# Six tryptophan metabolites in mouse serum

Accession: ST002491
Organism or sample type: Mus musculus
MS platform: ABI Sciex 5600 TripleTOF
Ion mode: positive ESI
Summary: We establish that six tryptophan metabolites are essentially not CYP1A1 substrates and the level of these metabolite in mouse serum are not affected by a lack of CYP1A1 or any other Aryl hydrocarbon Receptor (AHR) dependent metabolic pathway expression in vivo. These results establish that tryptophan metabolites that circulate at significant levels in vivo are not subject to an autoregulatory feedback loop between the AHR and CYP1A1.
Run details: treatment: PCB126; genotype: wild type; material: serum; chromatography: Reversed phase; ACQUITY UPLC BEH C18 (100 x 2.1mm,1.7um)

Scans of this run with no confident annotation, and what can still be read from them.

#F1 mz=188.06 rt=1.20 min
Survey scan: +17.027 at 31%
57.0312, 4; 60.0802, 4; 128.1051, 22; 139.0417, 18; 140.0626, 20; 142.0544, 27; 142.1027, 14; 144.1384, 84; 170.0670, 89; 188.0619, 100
Likely inorganic or metal-containing ion. A better scan would help confirm this.

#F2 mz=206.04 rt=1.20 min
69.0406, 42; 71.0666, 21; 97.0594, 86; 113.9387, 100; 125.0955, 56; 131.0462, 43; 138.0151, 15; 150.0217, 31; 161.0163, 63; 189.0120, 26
Likely inorganic or metal-containing ion. A better scan would help confirm this. The spectrum may be mixed.

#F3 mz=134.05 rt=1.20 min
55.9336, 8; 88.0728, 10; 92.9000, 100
Likely inorganic or metal-containing ion. A better scan would help confirm this.

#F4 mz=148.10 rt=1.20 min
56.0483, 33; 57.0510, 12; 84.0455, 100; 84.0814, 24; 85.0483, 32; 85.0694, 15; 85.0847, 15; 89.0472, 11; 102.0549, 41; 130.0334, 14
Likely inorganic or metal-containing ion. A better scan would help confirm this.

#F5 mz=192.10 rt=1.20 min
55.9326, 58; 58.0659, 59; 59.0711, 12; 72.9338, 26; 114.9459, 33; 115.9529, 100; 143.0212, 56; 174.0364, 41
Likely inorganic or metal-containing ion. A better scan would help confirm this.

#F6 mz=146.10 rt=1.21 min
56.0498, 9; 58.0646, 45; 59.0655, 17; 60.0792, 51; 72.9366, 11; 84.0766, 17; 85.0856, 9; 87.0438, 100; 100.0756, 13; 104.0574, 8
Likely inorganic or metal-containing ion. A better scan would help confirm this.

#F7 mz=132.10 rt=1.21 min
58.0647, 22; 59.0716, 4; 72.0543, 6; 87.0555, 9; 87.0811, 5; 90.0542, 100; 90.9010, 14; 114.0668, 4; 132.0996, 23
Not annotated. The spectrum may be mixed.

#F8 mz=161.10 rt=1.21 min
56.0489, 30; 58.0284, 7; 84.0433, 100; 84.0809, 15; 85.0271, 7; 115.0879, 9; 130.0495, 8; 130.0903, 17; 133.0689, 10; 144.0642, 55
Likely inorganic or metal-containing ion. A better scan would help confirm this.

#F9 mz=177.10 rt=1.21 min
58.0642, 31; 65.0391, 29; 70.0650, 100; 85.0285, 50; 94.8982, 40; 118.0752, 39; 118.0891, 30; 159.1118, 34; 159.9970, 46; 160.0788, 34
Likely inorganic or metal-containing ion. A better scan would help confirm this.

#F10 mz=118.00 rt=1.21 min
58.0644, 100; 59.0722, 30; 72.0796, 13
Likely inorganic or metal-containing ion. A better scan would help confirm this.

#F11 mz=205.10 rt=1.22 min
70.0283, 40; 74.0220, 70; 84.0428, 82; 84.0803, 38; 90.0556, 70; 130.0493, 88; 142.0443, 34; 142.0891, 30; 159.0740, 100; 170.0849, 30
Likely inorganic or metal-containing ion. A better scan would help confirm this. The spectrum may be mixed.

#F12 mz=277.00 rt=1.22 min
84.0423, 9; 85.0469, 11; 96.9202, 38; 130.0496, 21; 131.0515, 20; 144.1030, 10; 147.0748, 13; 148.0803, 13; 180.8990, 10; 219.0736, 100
Likely inorganic or metal-containing ion. A better scan would help confirm this.

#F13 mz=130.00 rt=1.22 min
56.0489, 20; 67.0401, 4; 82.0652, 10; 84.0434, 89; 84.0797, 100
Likely inorganic or metal-containing ion. A better scan would help confirm this.

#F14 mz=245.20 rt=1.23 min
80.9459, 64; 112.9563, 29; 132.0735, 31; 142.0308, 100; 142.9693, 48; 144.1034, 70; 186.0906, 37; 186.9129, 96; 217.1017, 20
Likely inorganic or metal-containing ion. A better scan would help confirm this.

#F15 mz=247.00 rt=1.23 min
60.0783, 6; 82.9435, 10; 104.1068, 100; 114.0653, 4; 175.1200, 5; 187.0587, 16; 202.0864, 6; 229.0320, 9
Likely inorganic or metal-containing ion. A better scan would help confirm this.

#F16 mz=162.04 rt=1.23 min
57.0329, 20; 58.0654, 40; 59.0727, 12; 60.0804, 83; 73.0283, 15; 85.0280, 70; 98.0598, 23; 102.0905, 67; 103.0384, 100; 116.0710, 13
No confident match or formula.

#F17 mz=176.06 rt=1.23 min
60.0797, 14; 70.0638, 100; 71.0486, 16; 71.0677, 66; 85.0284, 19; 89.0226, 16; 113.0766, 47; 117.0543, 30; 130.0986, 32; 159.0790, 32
Likely inorganic or metal-containing ion. A better scan would help confirm this.

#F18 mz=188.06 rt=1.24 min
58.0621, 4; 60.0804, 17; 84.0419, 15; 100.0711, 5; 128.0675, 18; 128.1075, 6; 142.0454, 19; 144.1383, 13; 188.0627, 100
Likely inorganic or metal-containing ion. A better scan would help confirm this.

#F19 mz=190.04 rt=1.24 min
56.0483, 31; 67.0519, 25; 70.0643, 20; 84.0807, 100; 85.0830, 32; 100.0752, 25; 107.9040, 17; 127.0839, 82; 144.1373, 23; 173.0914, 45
Likely inorganic or metal-containing ion. A better scan would help confirm this.

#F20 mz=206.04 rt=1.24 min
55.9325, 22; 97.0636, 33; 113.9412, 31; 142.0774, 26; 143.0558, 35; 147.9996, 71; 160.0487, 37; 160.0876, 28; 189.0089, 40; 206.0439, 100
Likely inorganic or metal-containing ion. A better scan would help confirm this.

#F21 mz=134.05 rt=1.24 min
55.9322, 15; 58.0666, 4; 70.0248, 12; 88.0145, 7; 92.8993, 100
Likely inorganic or metal-containing ion. A better scan would help confirm this.

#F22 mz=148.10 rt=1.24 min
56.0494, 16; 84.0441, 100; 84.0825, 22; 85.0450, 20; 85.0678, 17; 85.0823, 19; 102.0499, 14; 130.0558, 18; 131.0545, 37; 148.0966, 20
Likely inorganic or metal-containing ion. A better scan would help confirm this.

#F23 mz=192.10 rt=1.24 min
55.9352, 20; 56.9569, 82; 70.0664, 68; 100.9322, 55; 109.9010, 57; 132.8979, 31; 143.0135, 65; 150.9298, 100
Likely inorganic or metal-containing ion. A better scan would help confirm this.

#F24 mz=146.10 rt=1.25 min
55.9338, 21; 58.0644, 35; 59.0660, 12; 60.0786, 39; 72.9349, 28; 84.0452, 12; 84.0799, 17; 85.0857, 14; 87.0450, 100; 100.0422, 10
Likely inorganic or metal-containing ion. A better scan would help confirm this.

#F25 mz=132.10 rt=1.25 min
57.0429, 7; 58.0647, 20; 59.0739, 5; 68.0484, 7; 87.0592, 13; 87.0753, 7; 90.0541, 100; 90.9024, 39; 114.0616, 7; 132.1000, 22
No confident match or formula. The spectrum may be mixed.

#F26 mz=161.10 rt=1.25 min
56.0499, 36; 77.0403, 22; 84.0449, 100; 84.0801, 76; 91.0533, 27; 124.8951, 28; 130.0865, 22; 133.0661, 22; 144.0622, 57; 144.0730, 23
Likely inorganic or metal-containing ion. A better scan would help confirm this.

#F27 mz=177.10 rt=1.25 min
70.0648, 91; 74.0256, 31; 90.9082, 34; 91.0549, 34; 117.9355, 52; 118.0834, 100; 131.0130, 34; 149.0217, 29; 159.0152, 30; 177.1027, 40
Likely inorganic or metal-containing ion. A better scan would help confirm this.

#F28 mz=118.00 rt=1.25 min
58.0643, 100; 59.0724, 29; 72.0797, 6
Likely inorganic or metal-containing ion. A better scan would help confirm this.

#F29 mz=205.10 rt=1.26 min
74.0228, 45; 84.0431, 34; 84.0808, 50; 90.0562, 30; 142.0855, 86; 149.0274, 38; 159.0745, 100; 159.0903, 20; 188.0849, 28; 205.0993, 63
Likely inorganic or metal-containing ion. A better scan would help confirm this.

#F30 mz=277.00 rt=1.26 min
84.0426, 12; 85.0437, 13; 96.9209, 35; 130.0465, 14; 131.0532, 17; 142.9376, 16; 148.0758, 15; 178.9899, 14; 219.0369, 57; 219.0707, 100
Likely inorganic or metal-containing ion. A better scan would help confirm this.
